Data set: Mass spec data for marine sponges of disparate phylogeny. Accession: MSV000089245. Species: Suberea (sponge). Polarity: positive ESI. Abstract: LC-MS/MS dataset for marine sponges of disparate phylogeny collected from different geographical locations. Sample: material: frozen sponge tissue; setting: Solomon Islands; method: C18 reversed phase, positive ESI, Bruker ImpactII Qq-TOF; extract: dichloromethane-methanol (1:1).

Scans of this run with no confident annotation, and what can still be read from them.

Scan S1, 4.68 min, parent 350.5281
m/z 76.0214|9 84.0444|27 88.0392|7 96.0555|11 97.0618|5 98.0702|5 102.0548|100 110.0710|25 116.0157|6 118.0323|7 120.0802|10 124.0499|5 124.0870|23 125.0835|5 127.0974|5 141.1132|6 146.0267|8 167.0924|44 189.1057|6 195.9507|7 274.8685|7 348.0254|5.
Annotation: Small ions: 141.1132 C6H13N4+, 127.0974 C5H11N4+, 124.0499 C5H6N3O+, 120.0802 C8H10N+, 110.0710 C5H8N3+, 102.0548 C4H8NO2+, 96.0555 C4H6N3+, 88.0392 C3H6NO2+, 84.0444 C4H6NO+. Commonly read as 110.0710 (histidine immonium), 84.0444 (glutamate or glutamine fragment), though other structures fit.

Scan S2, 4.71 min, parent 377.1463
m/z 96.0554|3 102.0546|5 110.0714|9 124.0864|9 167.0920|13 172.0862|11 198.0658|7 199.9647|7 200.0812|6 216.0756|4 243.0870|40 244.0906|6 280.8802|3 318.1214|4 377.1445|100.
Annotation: Likely Riboflavin, Cc1cc2nc3c(=O)[nH]c(=O)nc-3n(CC(O)C(O)C(O)CO)c2cc1C (C17H20N4O6, [M+H]+). Class: Pteridines and derivatives.
Candidates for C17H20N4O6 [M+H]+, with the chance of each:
- Riboflavin, Cc1cc2nc3c(=O)[nH]c(=O)nc-3n(CC(O)C(O)C(O)CO)c2cc1C, p=0.88
- other, p=0.12
Annotated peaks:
- m/z 96.0554 C4H6N3+
- m/z 102.0546 C4H8NO2+
- m/z 110.0714 C5H8N3+
- m/z 124.0864 C6H10N3+
- m/z 172.0862 C10H10N3+
- m/z 198.0658 C11H8N3O+
- m/z 200.0812 C11H10N3O+
- m/z 216.0756 C11H10N3O2+
- m/z 377.1445 precursor

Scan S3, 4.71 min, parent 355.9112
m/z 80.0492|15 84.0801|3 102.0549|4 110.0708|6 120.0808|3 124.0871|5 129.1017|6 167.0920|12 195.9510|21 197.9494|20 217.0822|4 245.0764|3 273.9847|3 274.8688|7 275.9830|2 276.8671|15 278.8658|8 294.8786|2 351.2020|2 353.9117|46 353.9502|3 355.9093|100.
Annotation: Small ions: 120.0808 C8H10N+, 110.0708 C5H8N3+, 102.0549 C4H8NO2+, 84.0801 C5H10N+, 80.0492 C5H6N+.

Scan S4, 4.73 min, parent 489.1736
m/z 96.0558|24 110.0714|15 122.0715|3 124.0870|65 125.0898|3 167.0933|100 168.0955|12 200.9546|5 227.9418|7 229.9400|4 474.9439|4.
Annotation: Small ions: 124.0870 C6H10N3+, 110.0714 C5H8N3+.

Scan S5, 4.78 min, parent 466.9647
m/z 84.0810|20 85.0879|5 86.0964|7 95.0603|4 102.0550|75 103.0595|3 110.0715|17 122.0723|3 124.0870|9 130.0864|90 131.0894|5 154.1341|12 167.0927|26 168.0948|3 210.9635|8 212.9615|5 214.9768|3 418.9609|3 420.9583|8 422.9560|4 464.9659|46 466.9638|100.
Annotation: Small ions: 130.0864 C6H12NO2+, 124.0870 C6H10N3+, 102.0550 C4H8NO2+, 86.0964 C5H12N+, 84.0810 C5H10N+. Commonly read as 84.0810 (lysine or pipecolate immonium), though other structures fit.

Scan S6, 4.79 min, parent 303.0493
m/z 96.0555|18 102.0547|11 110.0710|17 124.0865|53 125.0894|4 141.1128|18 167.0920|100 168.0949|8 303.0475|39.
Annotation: Ranked ion formulas (unconfirmed): C9H12N4O6P+ (score 0.65, explains 76%). If right, neutral C9H11N4O6P, [M+H]+. Under C9H12N4O6P+: fragments: 124.0865 C6H10N3+, 110.0710 C5H8N3+, 102.0547 C4H8NO2+, 96.0555 C4H6N3+.

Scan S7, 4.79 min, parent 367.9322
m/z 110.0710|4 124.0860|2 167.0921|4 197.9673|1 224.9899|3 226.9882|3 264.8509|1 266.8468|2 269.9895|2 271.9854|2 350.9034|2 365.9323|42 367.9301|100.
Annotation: Reads as inorganic or metal-containing ion.

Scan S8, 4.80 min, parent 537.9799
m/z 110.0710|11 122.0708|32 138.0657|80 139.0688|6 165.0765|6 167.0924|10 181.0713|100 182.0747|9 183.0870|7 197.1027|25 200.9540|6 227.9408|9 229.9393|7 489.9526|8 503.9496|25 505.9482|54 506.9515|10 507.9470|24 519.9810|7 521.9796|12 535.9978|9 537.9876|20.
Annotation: Small ions: 138.0657 C6H8N3O+, 122.0708 C6H8N3+, 110.0710 C5H8N3+.

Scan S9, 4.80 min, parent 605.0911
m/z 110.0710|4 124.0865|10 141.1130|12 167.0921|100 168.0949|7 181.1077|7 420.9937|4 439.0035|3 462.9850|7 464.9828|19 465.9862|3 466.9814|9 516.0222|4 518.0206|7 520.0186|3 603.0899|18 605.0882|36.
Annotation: Small ions: 141.1130 C6H13N4+, 124.0865 C6H10N3+.

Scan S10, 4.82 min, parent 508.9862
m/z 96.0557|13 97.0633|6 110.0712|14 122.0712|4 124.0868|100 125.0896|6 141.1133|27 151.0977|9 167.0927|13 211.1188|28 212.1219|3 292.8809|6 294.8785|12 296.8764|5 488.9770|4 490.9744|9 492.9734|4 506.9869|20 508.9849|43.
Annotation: Small ions: 151.0977 C7H11N4+, 141.1133 C6H13N4+, 124.0868 C6H10N3+, 110.0712 C5H8N3+, 96.0557 C4H6N3+.

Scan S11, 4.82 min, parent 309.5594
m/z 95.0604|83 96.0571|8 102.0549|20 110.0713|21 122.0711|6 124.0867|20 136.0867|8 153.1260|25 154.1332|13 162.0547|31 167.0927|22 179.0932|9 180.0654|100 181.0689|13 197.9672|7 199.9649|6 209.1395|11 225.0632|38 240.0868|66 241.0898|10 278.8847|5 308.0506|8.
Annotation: Small ions: 102.0549 C4H8NO2+, 95.0604 C5H7N2+.

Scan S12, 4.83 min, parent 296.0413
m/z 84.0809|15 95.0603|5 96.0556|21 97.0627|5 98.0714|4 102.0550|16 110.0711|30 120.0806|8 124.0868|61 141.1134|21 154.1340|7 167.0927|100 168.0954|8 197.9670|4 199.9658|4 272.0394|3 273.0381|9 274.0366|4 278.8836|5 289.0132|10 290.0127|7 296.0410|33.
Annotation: Small ions: 120.0806 C8H10N+, 110.0711 C5H8N3+, 96.0556 C4H6N3+, 84.0809 C5H10N+. Commonly read as 110.0711 (histidine immonium), though other structures fit.

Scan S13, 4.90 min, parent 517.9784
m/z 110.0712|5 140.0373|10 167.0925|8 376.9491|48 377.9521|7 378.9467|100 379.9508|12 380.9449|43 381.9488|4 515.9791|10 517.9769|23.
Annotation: Reads as inorganic or metal-containing ion.

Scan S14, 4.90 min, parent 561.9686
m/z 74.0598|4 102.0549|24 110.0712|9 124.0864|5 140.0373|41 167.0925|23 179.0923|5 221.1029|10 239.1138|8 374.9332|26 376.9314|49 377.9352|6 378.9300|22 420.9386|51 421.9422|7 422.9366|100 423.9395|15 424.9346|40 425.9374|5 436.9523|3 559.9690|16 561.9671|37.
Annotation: Reads as inorganic or metal-containing ion.

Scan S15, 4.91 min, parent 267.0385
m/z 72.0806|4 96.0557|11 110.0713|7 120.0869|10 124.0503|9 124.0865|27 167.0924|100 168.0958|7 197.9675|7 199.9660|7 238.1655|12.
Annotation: Small ions: 124.0503 C5H6N3O+, 110.0713 C5H8N3+, 96.0557 C4H6N3+.

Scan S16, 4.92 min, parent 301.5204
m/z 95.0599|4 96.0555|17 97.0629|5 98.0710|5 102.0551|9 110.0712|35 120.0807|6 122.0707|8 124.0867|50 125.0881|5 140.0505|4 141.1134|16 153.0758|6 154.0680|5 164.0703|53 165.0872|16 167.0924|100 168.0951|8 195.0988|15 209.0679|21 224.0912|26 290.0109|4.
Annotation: Small ions: 96.0555 C4H6N3+.

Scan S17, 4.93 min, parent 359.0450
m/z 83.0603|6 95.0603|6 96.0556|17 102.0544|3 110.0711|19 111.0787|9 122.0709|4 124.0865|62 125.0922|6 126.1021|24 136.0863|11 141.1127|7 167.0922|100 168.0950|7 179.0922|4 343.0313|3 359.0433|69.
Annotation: Ranked ion formulas (unconfirmed): C9H12N4NaO10+ (score 0.28, explains 86%). Small ions: 141.1127 C6H13N4+, 136.0863 C7H10N3+, 126.1021 C6H12N3+, 124.0865 C6H10N3+, 110.0711 C5H8N3+, 96.0556 C4H6N3+, 95.0603 C5H7N2+, 83.0603 C4H7N2+. Commonly read as 110.0711 (histidine immonium), though other structures fit.

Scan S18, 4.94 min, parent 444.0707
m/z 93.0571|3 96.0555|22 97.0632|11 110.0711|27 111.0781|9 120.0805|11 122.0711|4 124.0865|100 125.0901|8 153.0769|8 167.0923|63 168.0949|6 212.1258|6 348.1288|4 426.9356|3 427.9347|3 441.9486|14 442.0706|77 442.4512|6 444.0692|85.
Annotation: Small ions: 124.0865 C6H10N3+, 120.0805 C8H10N+, 110.0711 C5H8N3+, 96.0555 C4H6N3+. Commonly read as 110.0711 (histidine immonium), though other structures fit.

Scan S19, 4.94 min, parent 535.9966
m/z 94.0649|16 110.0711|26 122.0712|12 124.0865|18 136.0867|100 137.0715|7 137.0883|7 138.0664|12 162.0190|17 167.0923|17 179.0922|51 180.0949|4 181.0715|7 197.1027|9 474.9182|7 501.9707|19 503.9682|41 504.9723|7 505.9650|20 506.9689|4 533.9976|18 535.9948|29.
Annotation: Mass differences fit CH4O to 503.9682. Small ions: 137.0715 C7H9N2O+, 136.0867 C7H10N3+, 124.0865 C6H10N3+, 122.0712 C6H8N3+, 110.0711 C5H8N3+, 94.0649 C6H8N+. Commonly read as 110.0711 (histidine immonium), though other structures fit.

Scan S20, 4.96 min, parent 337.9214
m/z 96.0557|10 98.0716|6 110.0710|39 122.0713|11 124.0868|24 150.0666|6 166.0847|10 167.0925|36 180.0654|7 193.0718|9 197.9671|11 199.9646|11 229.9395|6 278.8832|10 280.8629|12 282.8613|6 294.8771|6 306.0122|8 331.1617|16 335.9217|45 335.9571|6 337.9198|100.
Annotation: Small ions: 124.0868 C6H10N3+, 122.0713 C6H8N3+, 110.0710 C5H8N3+, 96.0557 C4H6N3+. Commonly read as 110.0710 (histidine immonium), though other structures fit.

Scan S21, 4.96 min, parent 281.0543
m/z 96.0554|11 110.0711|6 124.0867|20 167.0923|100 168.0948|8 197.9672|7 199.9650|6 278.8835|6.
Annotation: Small ions: 124.0867 C6H10N3+, 110.0711 C5H8N3+, 96.0554 C4H6N3+.

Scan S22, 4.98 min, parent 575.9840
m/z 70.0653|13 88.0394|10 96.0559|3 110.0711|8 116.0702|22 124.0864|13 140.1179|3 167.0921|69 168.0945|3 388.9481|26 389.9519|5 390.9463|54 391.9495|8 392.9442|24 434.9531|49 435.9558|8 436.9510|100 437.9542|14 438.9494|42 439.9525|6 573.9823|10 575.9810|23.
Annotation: Small ions: 124.0864 C6H10N3+, 116.0702 C5H10NO2+, 110.0711 C5H8N3+, 88.0394 C3H6NO2+, 70.0653 C4H8N+.
